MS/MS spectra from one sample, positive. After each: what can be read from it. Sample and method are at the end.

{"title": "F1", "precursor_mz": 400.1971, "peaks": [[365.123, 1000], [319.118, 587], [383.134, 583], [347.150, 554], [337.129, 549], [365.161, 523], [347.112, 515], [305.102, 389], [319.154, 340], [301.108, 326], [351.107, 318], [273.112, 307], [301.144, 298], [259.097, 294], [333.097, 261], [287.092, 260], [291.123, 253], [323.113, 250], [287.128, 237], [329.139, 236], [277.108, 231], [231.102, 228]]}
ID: Likely formula C19H26O8 ([M+NH4]+, ion C19H30NO8+). tR 4.4 min.
Assigned peaks: 365.161 C19H25O7+; 347.150 C19H23O6+; 337.129 C17H21O7+; 329.139 C19H21O5+; 323.113 C16H19O7+; 319.154 C18H23O5+; 319.118 C17H19O6+; 305.102 C16H17O6+; 301.144 C18H21O4+; 301.108 C17H17O5+; 291.123 C16H19O5+; 287.128 C17H19O4+; 287.092 C16H15O5+; 273.112 C16H17O4+

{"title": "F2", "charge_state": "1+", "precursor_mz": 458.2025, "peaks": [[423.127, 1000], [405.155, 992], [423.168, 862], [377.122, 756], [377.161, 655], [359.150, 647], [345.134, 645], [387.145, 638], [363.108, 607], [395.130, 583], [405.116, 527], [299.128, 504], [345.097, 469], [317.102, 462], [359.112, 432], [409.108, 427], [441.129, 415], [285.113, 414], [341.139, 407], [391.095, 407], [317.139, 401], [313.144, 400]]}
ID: Likely formula C21H28O10 ([M+NH4]+, ion C21H32NO10+). tR 4.4 min.

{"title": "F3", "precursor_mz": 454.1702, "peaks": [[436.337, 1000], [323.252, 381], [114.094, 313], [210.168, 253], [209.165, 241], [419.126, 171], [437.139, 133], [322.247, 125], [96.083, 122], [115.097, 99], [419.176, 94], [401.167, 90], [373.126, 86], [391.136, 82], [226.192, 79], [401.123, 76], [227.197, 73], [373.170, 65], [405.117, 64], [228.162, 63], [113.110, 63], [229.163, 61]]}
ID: Best ion formula, uncertain: C21H28NO10+. This ion alone may not settle the call. Much of the strong signal is not assigned to this ion. tR 4.4 min.

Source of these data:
Source given for the study: environmental samples
Instrument: Q Exactive
Material: seawater dissolved organic matter
Extract: solid-phase extraction, PPL cartridge
Setting: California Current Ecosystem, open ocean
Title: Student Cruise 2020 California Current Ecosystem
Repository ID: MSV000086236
